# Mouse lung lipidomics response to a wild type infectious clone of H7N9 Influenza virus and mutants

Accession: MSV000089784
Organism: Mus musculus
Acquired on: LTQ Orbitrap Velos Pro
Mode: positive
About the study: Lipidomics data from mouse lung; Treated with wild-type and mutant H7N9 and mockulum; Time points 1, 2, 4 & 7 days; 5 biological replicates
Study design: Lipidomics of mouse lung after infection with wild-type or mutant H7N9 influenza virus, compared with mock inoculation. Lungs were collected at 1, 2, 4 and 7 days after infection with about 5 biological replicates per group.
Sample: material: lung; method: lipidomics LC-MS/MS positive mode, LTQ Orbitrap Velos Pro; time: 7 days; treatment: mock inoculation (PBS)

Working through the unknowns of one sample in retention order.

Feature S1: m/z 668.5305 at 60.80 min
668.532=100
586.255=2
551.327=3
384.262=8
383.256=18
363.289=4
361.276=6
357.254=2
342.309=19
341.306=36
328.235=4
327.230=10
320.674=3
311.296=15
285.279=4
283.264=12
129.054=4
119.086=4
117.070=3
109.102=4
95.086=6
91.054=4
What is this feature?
By mass alone: 119.086 C9H11+, 117.070 C9H9+, 109.102 C8H13+, 95.086 C7H11+, 91.054 C7H7+.

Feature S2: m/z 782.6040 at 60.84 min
764.649=7
723.536=20 [C42H76O7P+]
722.607=7
642.306=4
641.599=100 [C40H82O3P+]
599.574=3
422.326=8 [C25H44NO4+]
421.329=14
420.350=8
394.305=5
393.298=11
392.305=7
391.309=3
390.289=7
362.292=3
361.268=2
184.038=3
What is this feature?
Tentative composition C45H85NO7P+. This scan alone may not settle the call. Confidence 0.64.

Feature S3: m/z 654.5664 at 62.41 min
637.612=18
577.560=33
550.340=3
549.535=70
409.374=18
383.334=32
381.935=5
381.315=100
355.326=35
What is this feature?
Composition C39H76NO6+; not identified further. This scan alone may not settle the call.

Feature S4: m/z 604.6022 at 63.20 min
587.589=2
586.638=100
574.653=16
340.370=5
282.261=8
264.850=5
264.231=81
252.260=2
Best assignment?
Composition C40H78NO2+; not identified further. This scan alone may not settle the call. Much of the strong signal is not assigned to this ion.

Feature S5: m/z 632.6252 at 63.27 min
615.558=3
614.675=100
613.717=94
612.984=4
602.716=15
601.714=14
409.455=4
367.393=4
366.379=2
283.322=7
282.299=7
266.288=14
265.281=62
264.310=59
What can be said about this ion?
Tentative composition C42H80NO2+. The selected precursor is its M+2 isotope peak.

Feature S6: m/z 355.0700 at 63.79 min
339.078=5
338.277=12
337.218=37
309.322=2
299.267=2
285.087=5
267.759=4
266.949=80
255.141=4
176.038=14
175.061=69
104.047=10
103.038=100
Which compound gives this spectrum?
Reads as siloxane background ion. This scan alone may not settle the call. Confidence 0.93.

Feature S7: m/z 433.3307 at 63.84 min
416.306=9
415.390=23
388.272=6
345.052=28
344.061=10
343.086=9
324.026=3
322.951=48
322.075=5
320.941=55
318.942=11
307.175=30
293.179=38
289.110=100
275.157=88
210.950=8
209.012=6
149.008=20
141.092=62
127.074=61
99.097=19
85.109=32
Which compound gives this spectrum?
Tentative composition C27H45O4+. Much of the strong signal is not assigned to this ion.

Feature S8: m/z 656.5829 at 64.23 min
551.503=19 [C35H67O4+]
383.317=100 [C23H43O4+]
355.285=5 [C21H39O4+]
313.274=4
239.237=21 [C16H31O+]
221.226=4
165.164=2
151.148=3
137.133=9 [C10H17+]
125.133=2
123.117=17 [C9H15+]
111.117=5 [C8H15+]
109.101=32 [C8H13+]
97.102=15 [C7H13+]
95.086=45 [C7H11+]
Identity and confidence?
Tentative composition C39H78NO6+. This scan alone may not settle the call. Confidence 0.69.

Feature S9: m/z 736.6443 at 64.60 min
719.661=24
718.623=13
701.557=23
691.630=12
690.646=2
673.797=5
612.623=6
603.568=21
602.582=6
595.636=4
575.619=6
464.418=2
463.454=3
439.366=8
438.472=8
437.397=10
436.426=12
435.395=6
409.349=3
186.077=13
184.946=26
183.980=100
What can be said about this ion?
Tentative composition C45H86NO6+. This scan alone may not settle the call. Much of the strong signal is not assigned to this ion.

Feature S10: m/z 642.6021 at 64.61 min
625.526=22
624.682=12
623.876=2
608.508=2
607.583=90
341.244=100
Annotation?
Tentative composition C39H80NO5+. Much of the strong signal is not assigned to this ion.

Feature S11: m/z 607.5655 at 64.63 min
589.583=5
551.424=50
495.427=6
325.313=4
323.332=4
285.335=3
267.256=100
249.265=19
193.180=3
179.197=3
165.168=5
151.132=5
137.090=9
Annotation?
Tentative composition C39H75O4+.

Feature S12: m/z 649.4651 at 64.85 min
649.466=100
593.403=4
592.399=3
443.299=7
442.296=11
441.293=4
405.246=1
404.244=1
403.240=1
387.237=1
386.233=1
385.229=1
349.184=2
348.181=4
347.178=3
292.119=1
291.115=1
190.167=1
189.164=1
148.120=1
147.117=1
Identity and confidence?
Precursor loses C4H8 to 593.403. By mass alone: 147.117 C11H15+.

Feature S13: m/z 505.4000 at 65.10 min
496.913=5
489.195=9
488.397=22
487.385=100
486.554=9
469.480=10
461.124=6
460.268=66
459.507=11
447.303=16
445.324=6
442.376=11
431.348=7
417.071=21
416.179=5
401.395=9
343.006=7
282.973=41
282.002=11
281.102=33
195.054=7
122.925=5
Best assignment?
Tentative composition C30H53N2O4+.

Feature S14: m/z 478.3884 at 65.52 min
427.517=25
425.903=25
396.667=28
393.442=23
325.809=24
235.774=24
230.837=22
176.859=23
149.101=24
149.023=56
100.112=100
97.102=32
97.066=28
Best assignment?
Tentative composition C29H52NO4+. This ion alone may not settle the call.

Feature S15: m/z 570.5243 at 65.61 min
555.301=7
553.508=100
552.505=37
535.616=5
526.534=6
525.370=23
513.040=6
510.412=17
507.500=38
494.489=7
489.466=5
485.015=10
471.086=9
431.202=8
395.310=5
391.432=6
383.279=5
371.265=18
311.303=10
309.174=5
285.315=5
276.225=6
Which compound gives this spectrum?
Tentative composition C38H68NO2+. Much of the strong signal is not assigned to this ion.
